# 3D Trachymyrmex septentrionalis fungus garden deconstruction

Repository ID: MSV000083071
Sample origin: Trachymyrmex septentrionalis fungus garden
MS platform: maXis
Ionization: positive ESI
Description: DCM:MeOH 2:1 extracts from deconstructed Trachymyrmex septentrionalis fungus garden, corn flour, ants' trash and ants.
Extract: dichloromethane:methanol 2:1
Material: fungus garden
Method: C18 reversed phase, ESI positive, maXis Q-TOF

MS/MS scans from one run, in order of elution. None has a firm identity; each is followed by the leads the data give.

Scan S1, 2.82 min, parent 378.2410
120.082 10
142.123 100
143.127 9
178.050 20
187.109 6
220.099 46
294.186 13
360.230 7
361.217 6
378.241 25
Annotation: Ion formula probably C20H32N3O4+. Estimated probability 0.68.
Fragment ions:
378.241 = C20H32N3O4+ precursor
360.230 = C20H30N3O3+ (loss of H2O)
187.109 = C8H15N2O3+ (loss of C12H17NO)
178.050 = C9H8NO3+
142.123 = C8H16NO+

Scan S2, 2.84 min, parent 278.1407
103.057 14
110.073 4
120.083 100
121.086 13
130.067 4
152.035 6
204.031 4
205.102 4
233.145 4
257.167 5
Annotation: Ion formula probably C12H24NO4S+. This scan alone may not settle the call.

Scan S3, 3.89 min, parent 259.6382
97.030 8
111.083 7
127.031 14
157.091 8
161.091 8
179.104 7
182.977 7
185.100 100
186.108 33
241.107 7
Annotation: No formula scored well. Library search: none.

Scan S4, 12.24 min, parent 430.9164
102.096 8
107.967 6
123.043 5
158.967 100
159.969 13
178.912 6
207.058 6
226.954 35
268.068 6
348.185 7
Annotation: Likely salt cluster ion: C6O6F9Na4+. Estimated probability 0.91.
